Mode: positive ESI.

{"Id": 1, "Precursor": 398.1463, "ChargeState": "1+", "msms": {"107.0815": [4.2, "C3H11N2O2+"], "137.0596": [4.7, "C8H9O2+"], "168.0689": 2.3, "182.0473": 24.4, "184.0435": [8.4, "C8H10NO2S+"], "227.1111": 3.7, "229.9837": 2.0, "248.0893": 9.5, "266.1060": [100.0, "C11H16N5OS+"], "267.1084": 22.7, "268.1135": 6.3, "269.1019": [4.6, "C14H13N4O2+"], "270.0088": 2.9, "317.0992": 3.0, "319.1567": 3.3, "374.1332": 2.2, "380.1775": 2.0, "382.1554": 2.9, "384.1964": 4.6, "398.1491": [25.6, "C16H24N5O5S+ (precursor)"]}}
-> [M+H]+ of C16H23N5O5S; best candidate, uncertain: 2-Methylthioribosyl-trans-zeatin, CSc1nc(NCC=C(C)CO)c2ncn(C3OC(CO)C(O)C3O)c2n1. Retention time: 74 s.
Ranked candidates for C16H23N5O5S [M+H]+: 2-Methylthioribosyl-trans-zeatin, CSc1nc(NCC=C(C)CO)c2ncn(C3OC(CO)C(O)C3O)c2n1, p=0.66 | none of these, p=0.34

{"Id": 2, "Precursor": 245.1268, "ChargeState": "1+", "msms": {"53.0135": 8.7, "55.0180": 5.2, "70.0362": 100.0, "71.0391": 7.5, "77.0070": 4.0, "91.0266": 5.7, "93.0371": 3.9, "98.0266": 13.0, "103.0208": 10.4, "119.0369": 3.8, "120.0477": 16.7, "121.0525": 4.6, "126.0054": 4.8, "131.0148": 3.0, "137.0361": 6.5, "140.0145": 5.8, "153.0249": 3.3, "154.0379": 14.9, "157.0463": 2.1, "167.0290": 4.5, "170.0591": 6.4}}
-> Ion formula probably C14H17N2O2+. A better scan would help confirm this. Some main peaks are unassigned, so the spectrum may be mixed. Retention time: 77 s.

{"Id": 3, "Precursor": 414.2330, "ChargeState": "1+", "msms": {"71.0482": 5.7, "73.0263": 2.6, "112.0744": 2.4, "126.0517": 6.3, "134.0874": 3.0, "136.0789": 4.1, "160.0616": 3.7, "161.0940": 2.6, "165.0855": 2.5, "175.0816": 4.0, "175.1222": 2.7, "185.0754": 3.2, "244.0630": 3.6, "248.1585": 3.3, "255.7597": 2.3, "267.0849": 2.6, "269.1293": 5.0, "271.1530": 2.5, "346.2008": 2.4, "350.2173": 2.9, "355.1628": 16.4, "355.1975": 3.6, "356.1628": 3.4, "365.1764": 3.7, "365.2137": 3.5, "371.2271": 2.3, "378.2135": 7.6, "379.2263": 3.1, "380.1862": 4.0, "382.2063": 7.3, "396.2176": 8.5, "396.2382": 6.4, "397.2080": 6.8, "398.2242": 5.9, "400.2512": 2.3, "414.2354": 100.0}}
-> Precursor loses NH3 to 397.2080, CH4O to 382.2063, 2 H2O to 378.2135, C3H9N to 355.1628. No confident formula. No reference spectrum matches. Retention time: 97 s.

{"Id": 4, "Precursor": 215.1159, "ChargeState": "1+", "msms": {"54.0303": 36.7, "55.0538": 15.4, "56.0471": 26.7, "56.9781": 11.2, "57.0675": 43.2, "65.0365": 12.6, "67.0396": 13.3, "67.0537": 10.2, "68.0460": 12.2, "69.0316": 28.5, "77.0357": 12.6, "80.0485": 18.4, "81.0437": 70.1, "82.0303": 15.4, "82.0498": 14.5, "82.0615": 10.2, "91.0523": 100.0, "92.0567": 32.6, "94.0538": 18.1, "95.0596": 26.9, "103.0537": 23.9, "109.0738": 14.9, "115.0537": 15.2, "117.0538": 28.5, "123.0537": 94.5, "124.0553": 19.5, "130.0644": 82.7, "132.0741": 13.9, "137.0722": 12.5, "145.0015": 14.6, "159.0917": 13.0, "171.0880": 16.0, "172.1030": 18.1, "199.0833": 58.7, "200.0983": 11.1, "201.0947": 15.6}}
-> Composition C13H15N2O+; not identified further. A better scan would help confirm this. Some main peaks are unassigned, so the spectrum may be mixed. Retention time: 95 s.

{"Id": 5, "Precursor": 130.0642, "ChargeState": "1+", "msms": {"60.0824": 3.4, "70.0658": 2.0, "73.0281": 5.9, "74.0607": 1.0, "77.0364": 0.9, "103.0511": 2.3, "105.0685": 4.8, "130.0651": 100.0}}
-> Composition C9H8N+; not identified further. A better scan would help confirm this. Retention time: 80 s.

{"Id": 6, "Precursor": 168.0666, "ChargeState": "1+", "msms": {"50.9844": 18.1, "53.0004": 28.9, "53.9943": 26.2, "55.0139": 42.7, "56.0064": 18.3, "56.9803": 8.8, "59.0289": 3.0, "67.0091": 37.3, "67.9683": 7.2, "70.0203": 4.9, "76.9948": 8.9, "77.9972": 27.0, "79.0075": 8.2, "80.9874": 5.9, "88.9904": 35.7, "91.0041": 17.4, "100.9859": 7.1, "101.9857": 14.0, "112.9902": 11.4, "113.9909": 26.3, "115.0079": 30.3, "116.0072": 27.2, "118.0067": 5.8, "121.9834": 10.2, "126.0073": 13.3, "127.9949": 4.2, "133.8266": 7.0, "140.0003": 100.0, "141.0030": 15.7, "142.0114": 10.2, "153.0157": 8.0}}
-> Composition C8H10NO3+; not identified further. A better scan would help confirm this. Some main peaks are unassigned, so the spectrum may be mixed. Retention time: 91 s.

{"Id": 7, "Precursor": 217.1896, "ChargeState": "1+", "msms": {"53.0381": [13.4, "C4H5+"], "54.0322": [4.4, "C3H4N+"], "55.0527": [38.1, "C4H7+"], "56.0485": [13.1, "C3H6N+"], "57.0338": [23.0, "C3H5O+"], "57.0688": [100.0, "C4H9+"], "58.0702": 8.0, "60.0438": [5.6, "C2H6NO+"], "69.0680": [5.9, "C5H9+"], "70.0636": [8.7, "C4H8N+"], "71.0706": 5.8, "77.0381": [8.1, "C6H5+"], "79.0533": [22.4, "C6H7+"], "81.0682": [55.0, "C6H9+"], "85.0620": 8.3, "97.0847": 4.5, "98.0957": [16.6, "C6H12N+"], "99.1036": 2.2, "116.1058": [15.4, "C6H14NO+"], "120.0774": 2.8, "164.0505": 4.6, "174.0889": 2.5}}
-> Likely formula C11H24N2O2 ([M+H]+, ion C11H25N2O2+). A better scan would help confirm this. Retention time: 84 s.

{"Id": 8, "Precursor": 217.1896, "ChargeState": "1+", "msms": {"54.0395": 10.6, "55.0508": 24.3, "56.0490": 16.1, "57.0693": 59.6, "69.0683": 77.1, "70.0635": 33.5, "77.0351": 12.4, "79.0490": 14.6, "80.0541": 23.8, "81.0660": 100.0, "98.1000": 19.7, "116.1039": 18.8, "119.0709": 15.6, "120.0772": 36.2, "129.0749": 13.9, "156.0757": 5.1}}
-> Composition C11H25N2O2+; not identified further. A better scan would help confirm this. Retention time: 85 s.

{"Id": 9, "Precursor": 398.1463, "ChargeState": "1+", "msms": {"73.0245": 10.2, "73.0608": 1.4, "88.0435": 3.7, "182.0522": 3.2, "248.1007": 2.1, "266.1065": [66.6, "C11H16N5OS+"], "267.1121": 6.8, "267.1317": [4.8, "C13H19N2O4+"], "268.0994": [9.3, "C13H18NO3S+"], "337.1607": 4.0, "353.0759": 2.6, "356.0693": 5.0, "367.1972": 1.9, "381.1358": 3.6, "382.1707": 2.8, "383.1959": 1.8, "398.1477": [100.0, "C16H24N5O5S+ (precursor)"]}}
-> Likely formula C16H23N5O5S ([M+H]+, ion C16H24N5O5S+). Class: Purine nucleosides. Retention time: 74 s.
Ranked candidates for C16H23N5O5S [M+H]+: 2-Methylthioribosyl-trans-zeatin, CSc1nc(NCC=C(C)CO)c2ncn(C3OC(CO)C(O)C3O)c2n1, p=0.15 | CSc1nc(NC(O)C=C(C)C)c2ncn(C3OC(CO)C(O)C3O)c2n1, p=0.11 | none of these, p=0.74

{"Id": 10, "Precursor": 218.2099, "ChargeState": "1+", "msms": {"57.0318": [37.9, "C3H5O+"], "57.0694": [100.0, "C4H9+"], "58.0718": 20.4, "70.0646": [39.0, "C4H8N+"], "81.0539": 8.1, "81.0717": 32.4, "82.0713": 10.7, "117.1066": 19.7, "133.0625": 15.0}}
-> Ion formula probably C12H28NO2+. Retention time: 83 s.

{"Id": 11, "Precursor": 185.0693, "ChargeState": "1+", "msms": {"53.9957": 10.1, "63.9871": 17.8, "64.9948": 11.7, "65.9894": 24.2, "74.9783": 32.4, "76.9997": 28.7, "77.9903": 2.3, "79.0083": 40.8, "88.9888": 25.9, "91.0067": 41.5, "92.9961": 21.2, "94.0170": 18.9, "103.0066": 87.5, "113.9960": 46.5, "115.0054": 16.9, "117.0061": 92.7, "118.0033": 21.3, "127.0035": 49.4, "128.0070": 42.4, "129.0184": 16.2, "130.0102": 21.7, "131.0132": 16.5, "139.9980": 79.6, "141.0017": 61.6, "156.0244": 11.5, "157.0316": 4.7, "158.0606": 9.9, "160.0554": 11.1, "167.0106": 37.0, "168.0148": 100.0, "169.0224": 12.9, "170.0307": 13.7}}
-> Ion formula probably C11H9N2O+. A better scan would help confirm this. Some main peaks are unassigned, so the spectrum may be mixed. Retention time: 91 s.

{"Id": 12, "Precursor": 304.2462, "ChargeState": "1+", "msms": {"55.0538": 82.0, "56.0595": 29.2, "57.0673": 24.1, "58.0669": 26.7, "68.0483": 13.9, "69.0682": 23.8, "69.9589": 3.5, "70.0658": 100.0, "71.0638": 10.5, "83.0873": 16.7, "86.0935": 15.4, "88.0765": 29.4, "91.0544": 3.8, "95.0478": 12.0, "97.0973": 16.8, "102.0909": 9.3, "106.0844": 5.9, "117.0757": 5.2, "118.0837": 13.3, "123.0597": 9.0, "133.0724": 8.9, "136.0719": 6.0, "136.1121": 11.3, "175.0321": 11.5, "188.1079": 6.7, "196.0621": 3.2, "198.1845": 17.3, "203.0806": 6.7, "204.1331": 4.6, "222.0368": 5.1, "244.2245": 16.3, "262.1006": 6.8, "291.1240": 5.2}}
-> Precursor loses C2H4O2 to 244.2245. Formula candidates: C16H34NO4+ 0.51. Assuming C16H34NO4+: fragments: 244.2245 C14H30NO2+, 198.1845 C12H24NO+, 95.0478 C6H7O+, 69.0682 C5H9+, 55.0538 C4H7+. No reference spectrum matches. Retention time: 88 s.

{"Id": 13, "Precursor": 217.1896, "ChargeState": "1+", "msms": {"57.0700": [6.6, "C4H9+"], "81.0731": 11.0, "98.0963": [30.7, "C6H12N+"], "99.0945": 5.6, "102.0570": 2.3, "114.0911": [19.8, "C6H12NO+"], "116.1088": 2.7, "133.1372": 6.0, "161.1130": 4.3, "174.1235": 28.4, "175.1260": 7.4, "182.1521": [30.3, "C11H20NO+ (H2O + NH3 lost)"], "199.1949": 1.2, "200.1615": 6.1, "217.1895": [100.0, "C11H25N2O2+ (precursor)"]}}
-> Likely formula C11H24N2O2 ([M+H]+, ion C11H25N2O2+). A better scan would help confirm this. Retention time: 85 s.

{"Id": 14, "Precursor": 301.2469, "ChargeState": "1+", "msms": {"57.0659": 2.2, "81.0660": 2.4, "98.0940": 6.6, "99.0994": 5.8, "116.1064": 2.9, "183.1627": 3.2, "190.1118": 4.6, "199.1772": 2.5, "200.1650": [3.7, "C11H22NO2+"], "200.1787": 5.5, "217.1985": 2.5, "218.1979": 1.8, "267.1019": 2.0, "283.2373": [82.8, "C16H31N2O2+ (H2O lost)"], "284.2389": 16.1, "284.2615": 4.2, "301.2459": [100.0, "C16H33N2O3+ (precursor)"]}}
-> Likely formula C16H32N2O3 ([M+H]+, ion C16H33N2O3+). A better scan would help confirm this. Retention time: 85 s.

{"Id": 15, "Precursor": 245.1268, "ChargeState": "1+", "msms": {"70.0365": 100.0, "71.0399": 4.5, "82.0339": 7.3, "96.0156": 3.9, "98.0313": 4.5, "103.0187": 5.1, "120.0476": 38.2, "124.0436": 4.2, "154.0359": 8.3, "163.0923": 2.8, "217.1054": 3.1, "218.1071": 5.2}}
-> Ion formula probably C14H17N2O2+. A better scan would help confirm this. Retention time: 77 s.

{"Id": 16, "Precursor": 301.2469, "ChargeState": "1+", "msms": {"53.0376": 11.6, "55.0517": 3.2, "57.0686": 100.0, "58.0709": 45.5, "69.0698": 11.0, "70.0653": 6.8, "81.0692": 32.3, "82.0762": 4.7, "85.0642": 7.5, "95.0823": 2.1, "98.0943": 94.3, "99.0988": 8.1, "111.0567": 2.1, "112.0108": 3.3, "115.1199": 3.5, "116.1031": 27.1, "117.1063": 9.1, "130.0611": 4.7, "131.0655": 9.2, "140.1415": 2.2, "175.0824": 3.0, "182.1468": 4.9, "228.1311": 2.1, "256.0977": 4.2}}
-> Composition C16H33N2O3+; not identified further. A better scan would help confirm this. Retention time: 85 s.

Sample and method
Source: Antarctic bacteria
MS platform: Agilent QTOF
Sample: medium: R2YE; treatment: untreated control
Project: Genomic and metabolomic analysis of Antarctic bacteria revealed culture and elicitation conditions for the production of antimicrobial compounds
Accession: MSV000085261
